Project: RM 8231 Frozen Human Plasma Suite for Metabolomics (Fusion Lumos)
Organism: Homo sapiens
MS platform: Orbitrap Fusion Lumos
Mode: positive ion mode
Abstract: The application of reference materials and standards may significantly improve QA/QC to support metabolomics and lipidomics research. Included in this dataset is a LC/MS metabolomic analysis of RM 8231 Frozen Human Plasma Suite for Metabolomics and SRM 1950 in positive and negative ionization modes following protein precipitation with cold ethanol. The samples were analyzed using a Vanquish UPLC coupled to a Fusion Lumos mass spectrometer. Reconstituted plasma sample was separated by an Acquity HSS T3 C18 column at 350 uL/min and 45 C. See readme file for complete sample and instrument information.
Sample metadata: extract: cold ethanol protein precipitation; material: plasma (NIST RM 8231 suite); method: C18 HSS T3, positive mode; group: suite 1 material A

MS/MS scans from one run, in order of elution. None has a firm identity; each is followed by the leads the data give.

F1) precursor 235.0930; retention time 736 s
55.0538; 99 [C4H7+] / 57.0694; 999 [C4H9+] / 67.0536; 77 [C5H7+] / 79.0542; 48 [C6H7+]
81.0692; 154 [C6H9+] / 91.0534; 91 [C7H7+] / 93.0691; 82 [C7H9+] / 95.0481; 52 [C6H7O+]
95.0848; 136 [C7H11+] / 105.0693; 63 [C8H9+] / 107.0850; 80 [C8H11+] / 109.1007; 53 [C8H13+]
119.0846; 111 [C9H11+] / 123.0435; 47 [C7H7O2+] / 133.1001; 92 [C10H13+] / 135.1159; 50
147.1153; 55 / 161.0587; 59 [C10H9O2+] / 179.0870; 58 / 179.1055; 464
189.0534; 89 / 235.0919; 331 [C11H16NaO4+ (precursor)]
Annotation: Tentative composition C11H16NaO4+.

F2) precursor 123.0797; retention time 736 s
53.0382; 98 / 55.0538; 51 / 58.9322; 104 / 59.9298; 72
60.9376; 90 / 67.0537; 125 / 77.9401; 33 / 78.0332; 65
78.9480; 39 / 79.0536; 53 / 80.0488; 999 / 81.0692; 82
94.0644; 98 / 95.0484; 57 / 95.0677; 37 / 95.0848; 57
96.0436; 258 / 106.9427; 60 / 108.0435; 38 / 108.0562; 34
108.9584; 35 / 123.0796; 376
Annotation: Ion formula C8H11O+; adduct and structure open. A better scan would help confirm this.

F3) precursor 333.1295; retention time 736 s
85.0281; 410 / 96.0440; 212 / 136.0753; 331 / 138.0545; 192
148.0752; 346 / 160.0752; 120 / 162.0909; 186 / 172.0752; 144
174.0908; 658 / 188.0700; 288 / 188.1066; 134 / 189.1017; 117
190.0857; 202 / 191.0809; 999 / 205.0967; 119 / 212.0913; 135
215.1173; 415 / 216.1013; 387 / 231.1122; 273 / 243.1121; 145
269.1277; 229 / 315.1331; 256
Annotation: Likely calcium adduct ion: CaC10H26N2O6Na+.

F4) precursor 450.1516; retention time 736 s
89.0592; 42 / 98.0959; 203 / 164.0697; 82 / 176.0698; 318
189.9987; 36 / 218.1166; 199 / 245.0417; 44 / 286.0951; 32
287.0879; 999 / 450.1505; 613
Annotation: Low-mass fragments fit 98.0959 C6H12N+. Formula: undetermined. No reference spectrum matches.

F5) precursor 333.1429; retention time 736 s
85.0278; 678 [C4H5O2+] / 86.0312; 171 / 96.0437; 217 [C5H6NO+] / 136.0749; 376 [C8H10NO+]
138.0542; 191 [C7H8NO2+] / 148.0749; 341 [C9H10NO+] / 162.0906; 182 [C10H12NO+] / 172.0749; 135 [C11H10NO+]
174.0905; 684 [C11H12NO+] / 188.0697; 290 [C11H10NO2+] / 188.1062; 124 [C12H14NO+] / 190.0854; 215 [C11H12NO2+]
191.0806; 999 [C10H11N2O2+] / 205.0963; 250 [C11H13N2O2+] / 212.0910; 134 [C10H14NO4+] / 215.1170; 433 [C13H15N2O+]
216.1010; 407 [C13H14NO2+] / 231.1118; 280 [C13H15N2O2+] / 243.1118; 142 [C14H15N2O2+] / 269.1274; 250
315.1328; 286 / 333.1400; 306 [C17H21N2O5+ (precursor)]
Annotation: C17H21N2O5+; most likely C17H20N2O5 as [M+H]+. No structure assigned.

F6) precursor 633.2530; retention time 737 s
101.0225; 177 [C4H5O3+] / 146.0952; 117 [C10H12N+] / 174.0903; 795 [C11H12NO+] / 189.1012; 518 [C11H13N2O+]
191.1168; 374 [C11H15N2O+] / 215.0803; 115 [C12H11N2O2+] / 217.0959; 297 [C12H13N2O2+] / 227.1164; 87 [C14H15N2O+]
231.1114; 125 [C13H15N2O2+] / 241.0959; 151 [C14H13N2O2+] / 255.1116; 727 [C15H15N2O2+] / 269.1272; 83 [C16H17N2O2+]
270.1108; 95 [C16H16NO3+] / 273.1220; 94 [C15H17N2O3+] / 283.1064; 265 [C16H15N2O3+] / 291.1326; 119 [C15H19N2O4+]
297.1224; 100 / 299.1023; 90 / 299.1377; 999 [C17H19N2O3+] / 301.1169; 347 [C16H17N2O4+]
315.1323; 306 [C17H19N2O4+] / 333.1426; 160 [C17H21N2O5+]
Annotation: Tentative composition C33H37N4O9+. The call may need more than this one scan.

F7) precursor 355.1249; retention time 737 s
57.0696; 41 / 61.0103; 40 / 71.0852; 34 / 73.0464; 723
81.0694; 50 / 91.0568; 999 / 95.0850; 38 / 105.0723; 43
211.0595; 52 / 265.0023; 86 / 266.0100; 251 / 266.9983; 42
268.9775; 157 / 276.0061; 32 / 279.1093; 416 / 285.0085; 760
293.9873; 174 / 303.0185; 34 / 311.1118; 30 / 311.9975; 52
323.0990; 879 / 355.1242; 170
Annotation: Tentative composition C17H20N2NaO5+. This ion alone may not settle the call. Some main peaks are unassigned, so the spectrum may be mixed.

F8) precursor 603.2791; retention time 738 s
57.0693; 79 [C4H9+] / 67.0535; 88 [C5H7+] / 71.0848; 56 [C5H11+] / 81.0690; 104 [C6H9+]
95.0846; 125 [C7H11+] / 109.1001; 62 [C8H13+] / 164.9194; 90 / 189.1010; 213 [C11H13N2O+]
226.0847; 50 [C14H12NO2+] / 267.1113; 70 [C16H15N2O2+] / 285.1217; 370 [C16H17N2O3+] / 287.1373; 91 [C16H19N2O3+]
299.1375; 389 [C17H19N2O3+] / 301.1531; 199 [C17H21N2O3+] / 303.1325; 999 [C16H19N2O4+] / 395.1584; 99 [C22H23N2O5+]
397.1747; 51 / 413.1689; 130 [C22H25N2O6+] / 568.2413; 101 [C33H34N3O6+] / 585.2675; 130 [C33H37N4O6+]
586.2521; 64 [C33H36N3O7+] / 603.2789; 65 [C33H39N4O7+ (precursor)]
Annotation: C33H39N4O7+; most likely C33H38N4O7 as [M+H]+. No structure assigned. Likely class: Tetrapyrroles and derivatives.
Ranked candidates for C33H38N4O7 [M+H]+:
  CCC1=C(C)C(=CC2=NC(=Cc3[nH]c(C=C4NC(=O)C(C)=C4CCO)c(C)c3CCC(=O)O)C(CCC(=O)O)=C2C)NC1=O: 10%
  other: 90%

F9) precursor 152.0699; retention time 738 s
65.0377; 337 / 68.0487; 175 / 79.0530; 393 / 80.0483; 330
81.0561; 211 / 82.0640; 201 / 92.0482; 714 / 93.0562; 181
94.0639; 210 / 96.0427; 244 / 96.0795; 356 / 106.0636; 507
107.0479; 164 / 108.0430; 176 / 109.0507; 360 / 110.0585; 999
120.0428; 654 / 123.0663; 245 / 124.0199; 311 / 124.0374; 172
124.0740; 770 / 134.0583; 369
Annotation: Precursor loses CO to 124.0740, CH4O to 120.0428, C2H2O to 110.0585, C2H4O2 to 92.0482. Low-mass fragments fit 107.0479 C7H7O+, 94.0639 C6H8N+, 92.0482 C6H6N+, 82.0640 C5H8N+, 80.0483 C5H6N+, 68.0487 C4H6N+, 65.0377 C5H5+. Formula: undetermined. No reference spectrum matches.

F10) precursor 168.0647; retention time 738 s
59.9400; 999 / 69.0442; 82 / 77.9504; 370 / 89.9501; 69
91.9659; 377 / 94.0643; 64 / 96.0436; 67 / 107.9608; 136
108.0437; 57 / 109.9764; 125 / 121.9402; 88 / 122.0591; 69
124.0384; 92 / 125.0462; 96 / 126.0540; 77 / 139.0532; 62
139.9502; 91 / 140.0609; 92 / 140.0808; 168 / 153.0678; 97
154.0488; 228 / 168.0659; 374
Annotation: Tentative composition C8H10NO3+. This ion alone may not settle the call. Some main peaks are unassigned, so the spectrum may be mixed.

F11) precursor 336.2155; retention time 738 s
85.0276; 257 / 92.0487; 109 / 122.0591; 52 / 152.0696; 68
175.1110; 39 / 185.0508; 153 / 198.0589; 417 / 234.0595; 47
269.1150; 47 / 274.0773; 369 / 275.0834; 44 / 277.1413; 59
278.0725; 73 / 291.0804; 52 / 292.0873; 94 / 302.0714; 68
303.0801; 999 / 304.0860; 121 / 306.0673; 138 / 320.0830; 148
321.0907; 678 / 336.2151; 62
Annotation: Tentative composition C19H30NO4+.

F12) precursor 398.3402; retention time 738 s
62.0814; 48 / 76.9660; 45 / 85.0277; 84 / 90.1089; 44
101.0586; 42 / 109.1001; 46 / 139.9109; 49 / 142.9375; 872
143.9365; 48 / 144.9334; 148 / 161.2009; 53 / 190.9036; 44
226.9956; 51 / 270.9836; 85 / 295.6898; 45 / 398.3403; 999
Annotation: Low-mass fragments fit 109.1001 C8H13+, 85.0277 C4H5O2+. Formula: undetermined. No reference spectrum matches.

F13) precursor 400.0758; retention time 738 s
65.0383; 47 / 92.0491; 834 / 107.0725; 39 / 122.0596; 541
137.0467; 41 / 138.0545; 324 / 140.0701; 199 / 152.0701; 999
153.0779; 67 / 168.0651; 404 / 170.0807; 243 / 185.0516; 290 [C8H7F2N2O+ (*c1nc2ccc(OC(F)F)cc2[nH]1)]
198.0594; 51 / 216.0321; 143 [C5H11FNO5S+] / 274.0782; 46 [C14H13FN3S+] / 303.0807; 129 [C15H14FN3OS+•]
304.0885; 128 [C15H15FN3OS+] / 321.0912; 95 / 336.1146; 370 / 400.0763; 579 [C16H16F2N3O5S+ (precursor)]
Annotation: [M+H]+ of C16H15F2N3O5S, probably COc1ccnc(CS(=O)(=O)c2nc3ccc(OC(F)F)cc3[nH]2)c1OC. Likely class: Benzimidazoles.
Ranked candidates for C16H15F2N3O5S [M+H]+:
  COc1ccnc(CS(=O)(=O)c2nc3ccc(OC(F)F)cc3[nH]2)c1OC: 81%
  other: 19%

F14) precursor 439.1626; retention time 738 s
57.0693; 47 [C4H9+] / 180.0801; 69 [C13H10N+] / 190.0641; 39 / 192.0799; 97 [C14H10N+]
206.0828; 40 / 207.0909; 999 [C14H11N2+] / 225.1015; 131 / 226.1104; 32
227.1172; 117 / 235.0971; 120 [C13H16ClN2+] / 302.1293; 33 / 327.0780; 53
375.1363; 47 / 411.1714; 39 / 424.1883; 78
Annotation: Tentatively CC(O)CCc1nc(Cl)c(CO)n1Cc1ccc(-c2ccccc2-c2nn[nH]n2)cc1 or a related isomer (C22H23ClN6O2, [M+H]+).
Ranked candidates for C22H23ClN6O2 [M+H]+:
  CC(O)CCc1nc(Cl)c(CO)n1Cc1ccc(-c2ccccc2-c2nn[nH]n2)cc1: 41%
  CCCC(O)c1nc(Cl)c(CO)n1Cc1ccc(-c2ccccc2-c2nn[nH]n2)cc1: 6%
  other: 53%

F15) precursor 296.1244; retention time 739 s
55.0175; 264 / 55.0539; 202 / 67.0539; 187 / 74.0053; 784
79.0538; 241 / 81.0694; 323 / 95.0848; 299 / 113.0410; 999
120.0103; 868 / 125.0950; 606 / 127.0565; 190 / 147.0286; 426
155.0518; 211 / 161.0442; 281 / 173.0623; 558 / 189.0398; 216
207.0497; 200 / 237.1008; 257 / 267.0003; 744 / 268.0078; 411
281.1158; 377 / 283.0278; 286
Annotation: Low-mass fragments fit 161.0442 C7H5N4O+, 125.0950 C8H13O+, 95.0848 C7H11+, 81.0694 C6H9+, 79.0538 C6H7+, 67.0539 C5H7+, 55.0539 C4H7+, 55.0175 C3H3O+. Formula: undetermined. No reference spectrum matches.

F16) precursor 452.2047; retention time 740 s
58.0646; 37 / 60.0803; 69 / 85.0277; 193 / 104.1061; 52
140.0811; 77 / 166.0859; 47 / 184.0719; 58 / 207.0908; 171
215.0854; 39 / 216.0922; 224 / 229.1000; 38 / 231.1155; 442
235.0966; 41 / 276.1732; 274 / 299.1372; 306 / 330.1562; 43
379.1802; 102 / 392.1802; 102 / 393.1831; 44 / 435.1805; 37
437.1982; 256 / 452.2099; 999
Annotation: Precursor loses C6H8O6 to 276.1732. Low-mass fragments fit 140.0811 C6H10N3O+, 104.1061 C5H14NO+, 85.0277 C4H5O2+, 60.0803 C3H10N+, 58.0646 C3H8N+. Commonly read as 85.0277 (the acylcarnitine marker), though other structures fit. Formula: undetermined. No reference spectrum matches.

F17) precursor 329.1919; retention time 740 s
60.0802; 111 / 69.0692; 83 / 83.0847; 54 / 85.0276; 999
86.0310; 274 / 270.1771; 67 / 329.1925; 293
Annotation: Low-mass fragments fit 85.0276 C4H5O2+, 83.0847 C6H11+, 69.0692 C5H9+, 60.0802 C3H10N+. Commonly read as 85.0276 (the acylcarnitine marker), though other structures fit. Formula: undetermined. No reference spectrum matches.

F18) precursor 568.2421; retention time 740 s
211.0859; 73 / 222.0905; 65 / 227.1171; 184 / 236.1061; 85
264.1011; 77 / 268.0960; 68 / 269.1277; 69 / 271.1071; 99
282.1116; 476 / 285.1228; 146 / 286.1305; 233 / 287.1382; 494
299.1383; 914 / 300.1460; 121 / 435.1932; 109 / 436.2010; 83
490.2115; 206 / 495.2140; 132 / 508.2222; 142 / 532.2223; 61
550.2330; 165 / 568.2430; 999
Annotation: C33H34N3O6+; most likely C33H33N3O6 as [M+H]+. No structure assigned.

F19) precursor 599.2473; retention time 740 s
57.0693; 200 [C4H9+] / 67.0535; 151 [C5H7+] / 71.0848; 153 [C5H11+] / 81.0690; 164 [C6H9+]
95.0846; 198 [C7H11+] / 213.1008; 173 [C13H13N2O+] / 227.1163; 165 [C14H15N2O+] / 267.1114; 301 [C16H15N2O2+]
281.1270; 121 [C17H17N2O2+] / 285.1218; 628 [C16H17N2O3+] / 287.1370; 140 [C16H19N2O3+] / 297.1217; 144 [C17H17N2O3+]
299.1375; 999 [C17H19N2O3+] / 301.1534; 220 [C17H21N2O3+] / 313.1162; 342 [C17H17N2O4+] / 313.1536; 548
313.2720; 238 / 325.1167; 308 [C18H17N2O4+] / 327.1325; 270 [C18H19N2O4+] / 581.2388; 216
582.2572; 194 / 599.2537; 405
Annotation: C33H35N4O7+; most likely C33H34N4O7 as [M+H]+. No structure assigned. Likely class: Tetrapyrroles and derivatives.

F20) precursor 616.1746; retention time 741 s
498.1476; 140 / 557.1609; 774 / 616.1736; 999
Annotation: Tentative formulas, best first: C28H30N3O13+ (81% of fragment height). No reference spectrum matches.

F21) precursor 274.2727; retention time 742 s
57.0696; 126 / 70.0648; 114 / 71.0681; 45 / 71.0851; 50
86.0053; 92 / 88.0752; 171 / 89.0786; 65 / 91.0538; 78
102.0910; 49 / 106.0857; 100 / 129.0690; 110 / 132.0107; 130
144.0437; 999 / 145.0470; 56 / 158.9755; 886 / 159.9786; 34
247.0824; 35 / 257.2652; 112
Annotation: C16H36NO2+; most likely C16H32O2 as [M+NH4]+. No structure assigned.

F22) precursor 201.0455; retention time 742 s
115.0534; 149 [C9H7+] / 143.0480; 47 / 165.0689; 655 [C13H9+] / 166.0767; 999 [C13H10+•]
201.0465; 264 [C13H10Cl+ (precursor)]
Annotation: [M+H-H2O]+ of C13H11ClO; best candidate, uncertain: 4-Chlorobenzhydrol, OC(c1ccccc1)c1ccc(Cl)cc1. Likely class: Benzene and substituted derivatives.
Ranked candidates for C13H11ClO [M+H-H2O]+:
  4-Chlorobenzhydrol, OC(c1ccccc1)c1ccc(Cl)cc1: 54%
  other: 46%
